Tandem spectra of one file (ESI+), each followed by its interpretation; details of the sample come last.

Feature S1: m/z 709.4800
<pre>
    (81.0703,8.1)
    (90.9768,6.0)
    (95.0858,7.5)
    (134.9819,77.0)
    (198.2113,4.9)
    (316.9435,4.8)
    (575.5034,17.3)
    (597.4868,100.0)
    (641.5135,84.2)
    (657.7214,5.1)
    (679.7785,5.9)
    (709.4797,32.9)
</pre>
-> Ion formula probably C38H71NaO8P+. Elutes at 6.3 min.

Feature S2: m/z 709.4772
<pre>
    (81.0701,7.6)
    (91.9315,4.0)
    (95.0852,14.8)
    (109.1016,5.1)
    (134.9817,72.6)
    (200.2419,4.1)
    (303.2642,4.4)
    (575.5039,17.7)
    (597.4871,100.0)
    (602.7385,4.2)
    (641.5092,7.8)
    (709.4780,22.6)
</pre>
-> C38H71NaO8P+; most likely C38H71O8P as [M+Na]+. No structure assigned. (p = 0.97). Elutes at 6.4 min.
Assigned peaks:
81.0701: C6H9+
95.0852: C7H11+
109.1016: C8H13+
134.9817: CH5NaO4P+
575.5039: C37H67O4+
709.4780: C38H71NaO8P+ precursor
Structure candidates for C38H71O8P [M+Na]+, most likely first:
CCCCCC=CCC=CCCCCCCCC(=O)OC(COC(=O)CCCCCCCCCCCCCCC)COP(=O)(O)OC (0.30)
CCCCCC=CCC=CCCCCCCCC(=O)OCC(COP(=O)(O)OC)OC(=O)CCCCCCCCCCCCCCC (in silico) (0.05)
CCCCCCC=CCC=CCCCCCCCC(=O)OC(COC(=O)CCCCCCCCCCCCCC)COP(=O)(O)OC (0.04)
CCCCCC=CCC=CCCCCCCCCCC(=O)OC(COC(=O)CCCCCCCCCCCCC)COP(=O)(O)OC (0.03)
not listed (0.58)

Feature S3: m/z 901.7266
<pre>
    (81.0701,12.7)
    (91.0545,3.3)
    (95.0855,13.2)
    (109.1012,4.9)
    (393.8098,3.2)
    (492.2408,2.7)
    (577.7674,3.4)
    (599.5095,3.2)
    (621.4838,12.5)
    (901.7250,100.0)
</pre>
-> Ion formula probably C57H98NaO6+. Elutes at 6.4 min.
Assigned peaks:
81.0701: C6H9+
91.0545: C7H7+
95.0855: C7H11+
109.1012: C8H13+
621.4838: C39H66NaO4+
901.7250: C57H98NaO6+ precursor

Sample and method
Acquired on: Q-Exactive
Sample: run type: blank
Data set: Corn Time Laps II
